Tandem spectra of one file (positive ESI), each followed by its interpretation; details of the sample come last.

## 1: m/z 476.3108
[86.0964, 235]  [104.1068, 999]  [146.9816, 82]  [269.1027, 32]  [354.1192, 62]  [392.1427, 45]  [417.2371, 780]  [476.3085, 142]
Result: Likely the lipid LPC O-14:0 (C22H48NO6P, [M+Na]+). Estimated probability 0.83. Retention time: 5.8 min.
Peak formulas, by exact mass: 86.0964 = C5H12N+; 104.1068 = C5H14NO+; 146.9816 = C2H5NaO4P+; 417.2371 = C19H39NaO6P+; 476.3085 = precursor

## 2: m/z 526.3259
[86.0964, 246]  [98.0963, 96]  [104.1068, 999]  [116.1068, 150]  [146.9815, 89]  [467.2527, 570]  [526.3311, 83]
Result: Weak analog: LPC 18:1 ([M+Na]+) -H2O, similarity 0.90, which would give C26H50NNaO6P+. Ranked ion formulas (unconfirmed): C26H50NNaO6P+ (94% of fragment height). Losses from the precursor: C3H9N to 467.2527. Small ions: 116.1068 C6H14NO+, 104.1068 C5H14NO+, 98.0963 C6H12N+, 86.0964 C5H12N+. Retention time: 5.9 min.

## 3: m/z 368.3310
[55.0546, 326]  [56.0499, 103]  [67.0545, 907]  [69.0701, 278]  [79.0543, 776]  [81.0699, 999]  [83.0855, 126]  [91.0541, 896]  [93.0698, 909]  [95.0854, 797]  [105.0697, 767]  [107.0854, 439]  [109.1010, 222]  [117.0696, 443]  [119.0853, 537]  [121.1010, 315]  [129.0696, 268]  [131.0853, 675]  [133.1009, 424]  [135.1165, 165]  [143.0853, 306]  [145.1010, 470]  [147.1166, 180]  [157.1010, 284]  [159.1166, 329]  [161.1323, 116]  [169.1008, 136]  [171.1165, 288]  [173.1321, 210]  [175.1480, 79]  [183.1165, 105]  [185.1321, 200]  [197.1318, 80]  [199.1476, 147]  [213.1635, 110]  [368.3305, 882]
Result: Tentative composition C26H42N+. Estimated probability 0.68. Retention time: 5.9 min.
Candidates for C26H41N [M+H]+, with the chance of each: CCC=CCC=CCC=CCC=CCC=CCC=CCC=CCCCCN (in silico), p=19%; not listed, p=81%
Peak formulas, by exact mass: 55.0546 = C4H7+; 56.0499 = C3H6N+; 67.0545 = C5H7+; 69.0701 = C5H9+; 79.0543 = C6H7+; 81.0699 = C6H9+; 83.0855 = C6H11+; 91.0541 = C7H7+; 93.0698 = C7H9+; 95.0854 = C7H11+; 105.0697 = C8H9+; 107.0854 = C8H11+; 109.1010 = C8H13+; 117.0696 = C9H9+; 119.0853 = C9H11+; 129.0696 = C10H9+; 131.0853 = C10H11+; 133.1009 = C10H13+; 135.1165 = C10H15+; 143.0853 = C11H11+; 145.1010 = C11H13+; 147.1166 = C11H15+; 157.1010 = C12H13+; 159.1166 = C12H15+; 161.1323 = C12H17+; 169.1008 = C13H13+; 171.1165 = C13H15+; 173.1321 = C13H17+; 175.1480 = C13H19+; 183.1165 = C14H15+; 185.1321 = C14H17+; 197.1318 = C15H17+; 199.1476 = C15H19+; 213.1635 = C16H21+; 368.3305 = precursor

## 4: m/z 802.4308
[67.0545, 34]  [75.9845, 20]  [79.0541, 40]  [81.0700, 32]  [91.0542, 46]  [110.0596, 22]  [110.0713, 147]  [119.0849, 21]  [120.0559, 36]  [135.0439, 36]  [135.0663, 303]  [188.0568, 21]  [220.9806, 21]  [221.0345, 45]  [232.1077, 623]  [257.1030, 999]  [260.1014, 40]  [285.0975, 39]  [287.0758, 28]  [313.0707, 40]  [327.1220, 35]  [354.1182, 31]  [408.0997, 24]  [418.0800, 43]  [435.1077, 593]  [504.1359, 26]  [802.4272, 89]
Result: Small ions: 135.0663 C6H7N4+, 110.0713 C5H8N3+. Retention time: 5.7 min.

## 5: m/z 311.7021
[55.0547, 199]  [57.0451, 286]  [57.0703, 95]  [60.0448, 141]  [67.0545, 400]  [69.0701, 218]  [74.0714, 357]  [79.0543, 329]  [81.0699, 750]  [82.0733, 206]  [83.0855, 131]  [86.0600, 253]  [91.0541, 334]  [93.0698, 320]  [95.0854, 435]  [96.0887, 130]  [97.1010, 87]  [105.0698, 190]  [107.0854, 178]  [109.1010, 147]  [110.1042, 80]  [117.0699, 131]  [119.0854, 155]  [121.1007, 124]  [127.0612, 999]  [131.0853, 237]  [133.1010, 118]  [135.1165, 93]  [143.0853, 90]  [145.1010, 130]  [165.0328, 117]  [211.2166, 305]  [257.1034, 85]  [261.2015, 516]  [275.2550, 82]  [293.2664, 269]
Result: Small ions: 109.1010 C8H13+, 107.0854 C8H11+, 105.0698 C8H9+, 97.1010 C7H13+, 95.0854 C7H11+, 93.0698 C7H9+, 91.0541 C7H7+, 86.0600 C4H8NO+, 83.0855 C6H11+, 81.0699 C6H9+, 79.0543 C6H7+, 74.0714 C2H8N3+, 69.0701 C5H9+, 67.0545 C5H7+, 60.0448 C2H6NO+, 57.0451 C2H5N2+. Retention time: 5.7 min.

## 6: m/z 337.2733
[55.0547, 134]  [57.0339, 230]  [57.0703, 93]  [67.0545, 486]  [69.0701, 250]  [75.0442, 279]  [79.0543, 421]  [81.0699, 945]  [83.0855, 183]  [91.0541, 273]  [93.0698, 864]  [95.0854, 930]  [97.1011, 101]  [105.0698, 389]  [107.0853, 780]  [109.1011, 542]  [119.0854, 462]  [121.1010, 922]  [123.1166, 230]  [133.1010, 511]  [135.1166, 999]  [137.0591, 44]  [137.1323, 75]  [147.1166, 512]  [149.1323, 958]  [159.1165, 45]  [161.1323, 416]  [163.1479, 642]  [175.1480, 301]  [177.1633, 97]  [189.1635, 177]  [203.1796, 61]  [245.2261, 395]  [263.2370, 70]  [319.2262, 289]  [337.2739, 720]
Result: Tentatively the lipid MG 18:2 (C21H38O4, [M+H-H2O]+). Estimated probability 0.56. Retention time: 5.8 min.
Peak formulas, by exact mass: 55.0547 = C4H7+; 57.0339 = C3H5O+; 57.0703 = C4H9+; 67.0545 = C5H7+; 69.0701 = C5H9+; 75.0442 = C3H7O2+; 79.0543 = C6H7+; 81.0699 = C6H9+; 83.0855 = C6H11+; 91.0541 = C7H7+; 93.0698 = C7H9+; 95.0854 = C7H11+; 97.1011 = C7H13+; 105.0698 = C8H9+; 107.0853 = C8H11+; 109.1011 = C8H13+; 119.0854 = C9H11+; 123.1166 = C9H15+; 133.1010 = C10H13+; 135.1166 = C10H15+; 137.0591 = C8H9O2+; 137.1323 = C10H17+; 147.1166 = C11H15+; 149.1323 = C11H17+; 159.1165 = C12H15+; 161.1323 = C12H17+; 163.1479 = C12H19+; 175.1480 = C13H19+; 177.1633 = C13H21+; 189.1635 = C14H21+; 203.1796 = C15H23+; 245.2261 = C18H29+; 263.2370 = C18H31O+; 337.2739 = precursor

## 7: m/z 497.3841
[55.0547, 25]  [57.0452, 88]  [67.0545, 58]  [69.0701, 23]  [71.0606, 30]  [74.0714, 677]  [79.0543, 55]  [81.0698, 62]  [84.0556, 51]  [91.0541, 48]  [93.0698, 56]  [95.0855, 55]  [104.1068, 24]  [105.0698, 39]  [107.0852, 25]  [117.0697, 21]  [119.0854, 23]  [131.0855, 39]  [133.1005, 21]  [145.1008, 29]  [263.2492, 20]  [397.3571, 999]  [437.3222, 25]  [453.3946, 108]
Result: Ranked ion formulas (unconfirmed): C30H49N4O2+ (89% of fragment height). Losses from the precursor: CO2 to 453.3946. Small ions: 95.0855 C7H11+, 93.0698 C7H9+, 84.0556 C3H6N3+, 81.0698 C6H9+, 79.0543 C6H7+, 74.0714 C2H8N3+, 67.0545 C5H7+. Retention time: 5.7 min.

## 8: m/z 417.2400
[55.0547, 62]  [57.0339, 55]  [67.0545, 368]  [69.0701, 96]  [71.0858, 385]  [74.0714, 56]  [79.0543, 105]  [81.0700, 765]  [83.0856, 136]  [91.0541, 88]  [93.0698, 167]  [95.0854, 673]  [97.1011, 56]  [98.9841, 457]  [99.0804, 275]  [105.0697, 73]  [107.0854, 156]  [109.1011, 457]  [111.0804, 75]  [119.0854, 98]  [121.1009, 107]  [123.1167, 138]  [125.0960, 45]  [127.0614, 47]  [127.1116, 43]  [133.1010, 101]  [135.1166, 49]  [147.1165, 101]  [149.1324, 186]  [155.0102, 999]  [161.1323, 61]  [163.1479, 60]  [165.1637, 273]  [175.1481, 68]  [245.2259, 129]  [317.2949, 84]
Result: Tentative composition C21H38O6P+. Estimated probability 0.64. Retention time: 5.6 min.
Candidates for C21H37O6P [M+H]+, with the chance of each: CPA(18:2(9Z,12Z)/0:0), CCCCCC=CCC=CCCCCCCCC(=O)OCC1COP(=O)(O)O1, p=25%; not listed, p=75%
Peak formulas, by exact mass: 55.0547 = C4H7+; 57.0339 = C3H5O+; 67.0545 = C5H7+; 69.0701 = C5H9+; 71.0858 = C5H11+; 79.0543 = C6H7+; 81.0700 = C6H9+; 83.0856 = C6H11+; 91.0541 = C7H7+; 93.0698 = C7H9+; 95.0854 = C7H11+; 97.1011 = C7H13+; 98.9841 = H4O4P+; 99.0804 = C6H11O+; 105.0697 = C8H9+; 107.0854 = C8H11+; 109.1011 = C8H13+; 111.0804 = C7H11O+; 119.0854 = C9H11+; 123.1167 = C9H15+; 125.0960 = C8H13O+; 127.1116 = C8H15O+; 133.1010 = C10H13+; 135.1166 = C10H15+; 147.1165 = C11H15+; 149.1324 = C11H17+; 155.0102 = C3H8O5P+; 161.1323 = C12H17+; 163.1479 = C12H19+; 165.1637 = C12H21+; 175.1481 = C13H19+; 245.2259 = C18H29+

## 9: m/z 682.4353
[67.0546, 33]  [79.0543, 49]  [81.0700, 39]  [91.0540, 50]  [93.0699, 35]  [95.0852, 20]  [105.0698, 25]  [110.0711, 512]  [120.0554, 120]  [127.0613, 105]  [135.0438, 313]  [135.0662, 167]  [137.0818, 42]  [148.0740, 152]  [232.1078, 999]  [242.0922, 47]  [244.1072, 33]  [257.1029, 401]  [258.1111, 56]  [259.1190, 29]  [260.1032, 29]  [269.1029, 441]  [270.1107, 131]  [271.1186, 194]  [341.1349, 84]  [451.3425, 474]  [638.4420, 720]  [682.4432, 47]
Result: Tentative composition C31H65NNaO13+. This ion alone may not settle the call. Retention time: 5.7 min.

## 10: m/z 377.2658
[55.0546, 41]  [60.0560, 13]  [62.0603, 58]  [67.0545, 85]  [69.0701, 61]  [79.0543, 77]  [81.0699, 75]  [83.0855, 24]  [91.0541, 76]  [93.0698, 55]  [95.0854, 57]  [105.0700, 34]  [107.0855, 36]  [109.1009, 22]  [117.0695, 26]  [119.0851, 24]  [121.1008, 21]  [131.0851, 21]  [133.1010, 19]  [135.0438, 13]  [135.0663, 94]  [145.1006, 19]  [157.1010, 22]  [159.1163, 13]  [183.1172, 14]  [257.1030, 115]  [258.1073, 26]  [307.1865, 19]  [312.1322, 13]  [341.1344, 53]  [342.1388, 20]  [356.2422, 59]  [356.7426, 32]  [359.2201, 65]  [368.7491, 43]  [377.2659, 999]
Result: Ion formula C21H38NaO4+; adduct and structure open. This ion alone may not settle the call. Estimated probability 0.98. Retention time: 5.9 min.
Peak formulas, by exact mass: 55.0546 = C4H7+; 67.0545 = C5H7+; 69.0701 = C5H9+; 79.0543 = C6H7+; 81.0699 = C6H9+; 83.0855 = C6H11+; 91.0541 = C7H7+; 93.0698 = C7H9+; 95.0854 = C7H11+; 105.0700 = C8H9+; 107.0855 = C8H11+; 109.1009 = C8H13+; 117.0695 = C9H9+; 119.0851 = C9H11+; 131.0851 = C10H11+; 133.1010 = C10H13+; 135.0438 = C8H7O2+; 145.1006 = C11H13+; 157.1010 = C12H13+; 159.1163 = C12H15+; 183.1172 = C14H15+; 377.2659 = precursor

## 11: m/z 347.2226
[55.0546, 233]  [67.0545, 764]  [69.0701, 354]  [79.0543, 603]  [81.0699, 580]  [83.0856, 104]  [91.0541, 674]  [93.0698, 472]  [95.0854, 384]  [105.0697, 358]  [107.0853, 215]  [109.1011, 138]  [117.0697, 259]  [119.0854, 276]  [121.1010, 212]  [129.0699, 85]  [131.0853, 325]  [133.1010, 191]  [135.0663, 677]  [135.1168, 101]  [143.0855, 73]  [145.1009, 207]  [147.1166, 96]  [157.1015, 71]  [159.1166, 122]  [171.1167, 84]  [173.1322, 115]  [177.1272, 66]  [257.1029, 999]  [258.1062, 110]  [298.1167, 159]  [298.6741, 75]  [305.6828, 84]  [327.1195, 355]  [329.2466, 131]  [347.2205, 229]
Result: Tentative composition C21H31O4+. This scan alone may not settle the call. Estimated probability 0.87. Retention time: 5.8 min.
Peak formulas, by exact mass: 55.0546 = C4H7+; 67.0545 = C5H7+; 69.0701 = C5H9+; 79.0543 = C6H7+; 81.0699 = C6H9+; 83.0856 = C6H11+; 91.0541 = C7H7+; 93.0698 = C7H9+; 95.0854 = C7H11+; 105.0697 = C8H9+; 107.0853 = C8H11+; 109.1011 = C8H13+; 117.0697 = C9H9+; 119.0854 = C9H11+; 129.0699 = C10H9+; 131.0853 = C10H11+; 133.1010 = C10H13+; 135.1168 = C10H15+; 143.0855 = C11H11+; 145.1009 = C11H13+; 147.1166 = C11H15+; 157.1015 = C12H13+; 159.1166 = C12H15+; 171.1167 = C13H15+; 173.1322 = C13H17+; 177.1272 = C12H17O+; 347.2205 = precursor

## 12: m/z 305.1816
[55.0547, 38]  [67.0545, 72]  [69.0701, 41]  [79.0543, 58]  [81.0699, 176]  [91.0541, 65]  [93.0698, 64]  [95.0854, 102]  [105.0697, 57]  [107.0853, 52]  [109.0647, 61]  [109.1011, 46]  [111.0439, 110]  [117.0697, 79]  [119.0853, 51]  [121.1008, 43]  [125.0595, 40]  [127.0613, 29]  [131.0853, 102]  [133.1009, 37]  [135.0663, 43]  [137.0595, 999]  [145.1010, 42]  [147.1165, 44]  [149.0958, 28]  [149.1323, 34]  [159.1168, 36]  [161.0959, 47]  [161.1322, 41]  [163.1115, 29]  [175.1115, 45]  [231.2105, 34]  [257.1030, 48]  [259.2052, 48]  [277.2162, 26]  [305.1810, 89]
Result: Ranked ion formulas (unconfirmed): C12H25N4O5+ (89% of fragment height). Small ions: 137.0595 C8H9O2+, 119.0853 C9H11+, 111.0439 C6H7O2+, 109.0647 C7H9O+, 107.0853 C8H11+, 105.0697 C8H9+, 95.0854 C7H11+, 93.0698 C7H9+, 91.0541 C7H7+, 81.0699 C6H9+, 79.0543 C6H7+, 67.0545 C5H7+. Retention time: 5.7 min.

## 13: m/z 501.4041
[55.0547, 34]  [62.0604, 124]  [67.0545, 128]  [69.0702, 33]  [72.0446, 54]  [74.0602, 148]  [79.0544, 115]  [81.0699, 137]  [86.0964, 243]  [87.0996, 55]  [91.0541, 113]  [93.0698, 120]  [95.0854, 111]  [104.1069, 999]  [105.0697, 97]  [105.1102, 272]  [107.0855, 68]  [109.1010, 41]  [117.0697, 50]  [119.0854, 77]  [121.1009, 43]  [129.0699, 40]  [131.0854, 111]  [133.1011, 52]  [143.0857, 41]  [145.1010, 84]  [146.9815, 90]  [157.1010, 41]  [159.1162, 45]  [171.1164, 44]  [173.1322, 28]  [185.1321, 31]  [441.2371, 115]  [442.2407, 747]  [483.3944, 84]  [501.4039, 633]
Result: Small ions: 145.1010 C11H13+, 133.1011 C10H13+, 131.0854 C10H11+, 119.0854 C9H11+, 107.0855 C8H11+, 105.0697 C8H9+, 104.1069 C5H14NO+, 95.0854 C7H11+, 93.0698 C7H9+, 91.0541 C7H7+, 86.0964 C5H12N+, 81.0699 C6H9+, 79.0544 C6H7+, 74.0602 C3H8NO+, 72.0446 C3H6NO+, 67.0545 C5H7+, 62.0604 C2H8NO+. Retention time: 5.6 min.

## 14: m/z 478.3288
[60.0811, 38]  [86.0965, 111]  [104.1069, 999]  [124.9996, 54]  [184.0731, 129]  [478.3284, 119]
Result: Likely the lipid LPC O-16:2 (C24H48NO6P, [M+H]+). Estimated probability 0.80. Retention time: 5.6 min.
Peak formulas, by exact mass: 86.0965 = C5H12N+; 104.1069 = C5H14NO+; 124.9996 = C2H6O4P+; 184.0731 = C5H15NO4P+; 478.3284 = precursor

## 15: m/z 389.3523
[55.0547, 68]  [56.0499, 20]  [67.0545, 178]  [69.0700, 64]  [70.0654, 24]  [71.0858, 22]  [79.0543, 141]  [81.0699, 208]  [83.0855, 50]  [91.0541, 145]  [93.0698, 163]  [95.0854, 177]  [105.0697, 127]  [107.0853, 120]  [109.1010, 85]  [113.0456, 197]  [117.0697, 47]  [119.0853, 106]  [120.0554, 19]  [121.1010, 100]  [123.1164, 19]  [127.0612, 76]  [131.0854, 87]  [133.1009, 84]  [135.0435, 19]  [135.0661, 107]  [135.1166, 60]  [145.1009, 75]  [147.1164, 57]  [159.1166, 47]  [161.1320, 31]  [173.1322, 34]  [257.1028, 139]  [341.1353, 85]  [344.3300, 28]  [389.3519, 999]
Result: Losses from the precursor: CH3NO to 344.3300. Small ions: 173.1322 C13H17+, 161.1320 C12H17+, 159.1166 C12H15+, 147.1164 C11H15+, 145.1009 C11H13+, 135.1166 C10H15+, 135.0661 C6H7N4+, 133.1009 C10H13+, 131.0854 C10H11+, 123.1164 C9H15+, 120.0554 C6H6N3+, 119.0853 C9H11+, 117.0697 C9H9+, 109.1010 C8H13+, 107.0853 C8H11+, 105.0697 C8H9+, 95.0854 C7H11+, 93.0698 C7H9+, 91.0541 C7H7+, 83.0855 C6H11+, 81.0699 C6H9+, 79.0543 C6H7+, 71.0858 C5H11+, 70.0654 C4H8N+, 69.0700 C5H9+, 67.0545 C5H7+, 56.0499 C3H6N+. Retention time: 5.9 min.

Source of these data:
Source given for the study: environmental samples
Acquired on: Q Exactive
Preparation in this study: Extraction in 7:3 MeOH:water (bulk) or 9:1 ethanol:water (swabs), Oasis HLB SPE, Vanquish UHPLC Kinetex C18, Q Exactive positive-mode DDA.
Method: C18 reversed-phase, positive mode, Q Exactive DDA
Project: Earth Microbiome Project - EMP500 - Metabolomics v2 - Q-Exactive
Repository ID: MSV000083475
